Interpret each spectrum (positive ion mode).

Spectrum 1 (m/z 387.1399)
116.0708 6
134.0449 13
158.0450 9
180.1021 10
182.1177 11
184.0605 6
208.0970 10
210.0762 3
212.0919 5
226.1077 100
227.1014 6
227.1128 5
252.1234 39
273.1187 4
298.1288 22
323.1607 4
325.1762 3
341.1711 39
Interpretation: Fragments with one fitting formula: 158.0450 C6H8NO4+, 116.0708 C5H10NO2+. Formula: undetermined. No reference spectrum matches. tR 198 s.

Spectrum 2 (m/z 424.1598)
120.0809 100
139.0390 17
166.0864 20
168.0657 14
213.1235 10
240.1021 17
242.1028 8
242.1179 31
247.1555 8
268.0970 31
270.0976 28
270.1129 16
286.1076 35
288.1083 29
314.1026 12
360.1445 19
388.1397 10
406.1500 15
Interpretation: Likely formula C20H25NO9 ([M+H]+, ion C20H26NO9+). Confidence 0.89. tR 179 s.
Peak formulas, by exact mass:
m/z 139.0390 C7H7O3+
m/z 166.0864 C9H12NO2+
m/z 168.0657 C8H10NO3+
m/z 240.1021 C15H14NO2+ loss of C5H12O7
m/z 242.1028 C11H16NO5+ loss of C9H10O4
m/z 242.1179 C15H16NO2+ loss of C5H10O7
m/z 270.0976 C12H16NO6+ loss of C8H10O3
m/z 270.1129 C16H16NO3+ loss of C4H10O6
m/z 286.1076 C16H16NO4+ loss of C4H10O5
m/z 288.1083 C12H18NO7+ loss of C8H8O2
m/z 314.1026 C17H16NO5+ loss of C3H10O4
m/z 360.1445 C19H22NO6+ loss of CH2O2 + H2O
m/z 388.1397 C20H22NO7+ loss of 2 H2O
m/z 406.1500 C20H24NO8+ loss of H2O

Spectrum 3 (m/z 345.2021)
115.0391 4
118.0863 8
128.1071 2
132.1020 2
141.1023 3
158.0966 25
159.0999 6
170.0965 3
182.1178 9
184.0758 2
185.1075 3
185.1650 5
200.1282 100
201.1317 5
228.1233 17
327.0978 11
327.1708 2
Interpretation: Likely formula C16H28N2O6 ([M+H]+, ion C16H29N2O6+). Class: Carboxylic acids and derivatives. This scan alone may not settle the call. Confidence 0.86. tR 189 s.
Peak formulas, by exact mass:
m/z 115.0391 C5H7O3+
m/z 118.0863 C5H12NO2+
m/z 158.0966 C11H12N+ loss of C5H17NO6
m/z 182.1178 C10H16NO2+ loss of C6H13NO4
m/z 185.1650 C10H21N2O+ loss of C6H8O5
m/z 200.1282 C10H18NO3+ loss of C6H11NO3
m/z 228.1233 C11H18NO4+ loss of C5H11NO2

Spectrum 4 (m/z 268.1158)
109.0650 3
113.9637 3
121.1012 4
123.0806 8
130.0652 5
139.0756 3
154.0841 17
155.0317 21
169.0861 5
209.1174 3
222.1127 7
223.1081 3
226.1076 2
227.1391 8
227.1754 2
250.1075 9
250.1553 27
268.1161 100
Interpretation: Likely formula C11H19NO5 ([M+Na]+, ion C11H19NNaO5+). Class: Carboxylic acids and derivatives. This scan alone may not settle the call. Confidence 0.92. tR 184 s.
Peak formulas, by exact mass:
m/z 109.0650 C7H9O+ loss of C4H10NNaO4
m/z 121.1012 C9H13+ loss of C2H6NNaO5
m/z 123.0806 C8H11O+ loss of C3H8NNaO4
m/z 130.0652 C9H8N+ loss of C2H11NaO5
m/z 139.0756 C8H11O2+ loss of C3H8NNaO3
m/z 154.0841 C6H13NNaO2+ loss of C5H6O3
m/z 155.0317 C5H8NaO4+ loss of C6H11NO
m/z 169.0861 C9H13O3+ loss of C2H6NNaO2
m/z 226.1076 C11H16NO4+ loss of H3NaO
m/z 268.1161 C11H19NNaO5+ (precursor)

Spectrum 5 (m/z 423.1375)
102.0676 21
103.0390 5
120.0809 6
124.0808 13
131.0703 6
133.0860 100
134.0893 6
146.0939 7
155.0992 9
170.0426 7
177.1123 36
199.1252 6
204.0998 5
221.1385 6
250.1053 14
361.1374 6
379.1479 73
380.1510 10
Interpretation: Likely formula C17H24N2O9 ([M+Na]+, ion C17H24N2NaO9+). This ion alone may not settle the call. Confidence 0.81. tR 205 s.
Peak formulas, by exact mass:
m/z 103.0390 C4H7O3+
m/z 131.0703 C6H11O3+
m/z 133.0860 C6H13O3+
m/z 146.0939 C8H13NNa+
m/z 170.0426 C5H9NNaO4+
m/z 177.1123 C8H17O4+
m/z 204.0998 C10H15NNaO2+
m/z 221.1385 C10H21O5+
m/z 250.1053 C11H17NNaO4+ loss of C6H7NO5
m/z 361.1374 C16H22N2NaO6+ loss of CH2O3
m/z 379.1479 C16H24N2NaO7+ loss of CO2

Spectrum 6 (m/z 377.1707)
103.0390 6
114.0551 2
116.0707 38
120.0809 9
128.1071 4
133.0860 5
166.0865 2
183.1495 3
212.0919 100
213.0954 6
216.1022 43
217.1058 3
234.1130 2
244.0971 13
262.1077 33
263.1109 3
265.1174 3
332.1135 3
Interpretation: Likely formula C19H24N2O6 ([M+H]+, ion C19H25N2O6+). Class: Carboxylic acids and derivatives. This scan alone may not settle the call. Confidence 0.83. tR 199 s.
Peak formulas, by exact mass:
m/z 103.0390 C4H7O3+
m/z 116.0707 C5H10NO2+
m/z 128.1071 C7H14NO+
m/z 133.0860 C6H13O3+
m/z 212.0919 C10H14NO4+ loss of C9H11NO2
m/z 216.1022 C13H14NO2+ loss of C6H11NO4
m/z 244.0971 C14H14NO3+ loss of C5H11NO3
m/z 262.1077 C14H16NO4+ loss of C5H9NO2

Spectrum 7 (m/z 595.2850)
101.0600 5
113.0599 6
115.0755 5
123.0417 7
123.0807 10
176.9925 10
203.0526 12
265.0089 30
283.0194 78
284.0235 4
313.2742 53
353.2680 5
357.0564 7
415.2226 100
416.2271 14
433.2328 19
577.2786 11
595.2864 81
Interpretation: Probably LPI 16:0, C25H49O12P, as [M+Na]+. Confidence 0.82. tR 438 s.
Peak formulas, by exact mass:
m/z 101.0600 C5H9O2+
m/z 113.0599 C6H9O2+
m/z 115.0755 C6H11O2+
m/z 123.0417 C5H8NaO2+
m/z 123.0807 C8H11O+
m/z 176.9925 C3H7NaO5P+
m/z 203.0526 C6H12NaO6+
m/z 265.0089 C6H11NaO8P+
m/z 283.0194 C6H13NaO9P+
m/z 313.2742 C19H37O3+
m/z 357.0564 C9H19NaO11P+
m/z 415.2226 C19H37NaO6P+ loss of C6H12O6
m/z 433.2328 C19H39NaO7P+ loss of C6H10O5
m/z 595.2864 C25H49NaO12P+ (precursor)

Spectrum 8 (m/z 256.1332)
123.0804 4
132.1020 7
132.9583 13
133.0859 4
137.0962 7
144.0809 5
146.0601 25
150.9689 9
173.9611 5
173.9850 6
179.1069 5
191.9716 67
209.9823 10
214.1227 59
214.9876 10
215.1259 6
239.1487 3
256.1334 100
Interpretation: Best ion formula, uncertain: C16H18NO2+. This ion alone may not settle the call. tR 246 s.

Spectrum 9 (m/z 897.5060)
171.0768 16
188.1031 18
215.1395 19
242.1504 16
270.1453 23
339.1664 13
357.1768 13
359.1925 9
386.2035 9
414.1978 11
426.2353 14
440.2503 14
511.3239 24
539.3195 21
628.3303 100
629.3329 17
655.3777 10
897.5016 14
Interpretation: Fragments with one fitting formula: 171.0768 C7H11N2O3+. Formula: undetermined. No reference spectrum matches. tR 188 s.

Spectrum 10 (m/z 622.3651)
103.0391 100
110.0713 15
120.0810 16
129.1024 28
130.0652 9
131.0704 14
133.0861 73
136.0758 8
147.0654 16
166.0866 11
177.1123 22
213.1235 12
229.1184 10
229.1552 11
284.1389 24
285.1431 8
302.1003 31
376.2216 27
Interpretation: Best ion formula, uncertain: C26H56NO15+. This ion alone may not settle the call. Confidence 0.69. tR 183 s.
Peak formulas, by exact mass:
m/z 103.0391 C4H7O3+
m/z 131.0704 C6H11O3+
m/z 133.0861 C6H13O3+
m/z 147.0654 C6H11O4+
m/z 166.0866 C9H12NO2+
m/z 177.1123 C8H17O4+
m/z 302.1003 C13H18O8+•

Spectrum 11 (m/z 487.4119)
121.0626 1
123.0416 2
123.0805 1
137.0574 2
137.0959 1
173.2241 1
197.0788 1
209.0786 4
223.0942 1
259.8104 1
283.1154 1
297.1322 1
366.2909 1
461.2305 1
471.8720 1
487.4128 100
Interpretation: Fragments with one fitting formula: 137.0959 C9H13O+, 123.0805 C8H11O+. Formula: undetermined. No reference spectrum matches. tR 533 s.

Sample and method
Sample origin: Streptomyces sp. BK208
Mass spectrometer: Q Exactive
Study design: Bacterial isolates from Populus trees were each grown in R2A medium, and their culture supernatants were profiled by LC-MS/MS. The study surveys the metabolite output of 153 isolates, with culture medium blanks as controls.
Medium: R2A
Strain: Streptomyces sp. BK208
Method: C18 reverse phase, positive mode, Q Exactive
Extract: methanol-water (1:1)
Material: culture supernatant
Data set: Populus trees 153 microbial isolates
Repository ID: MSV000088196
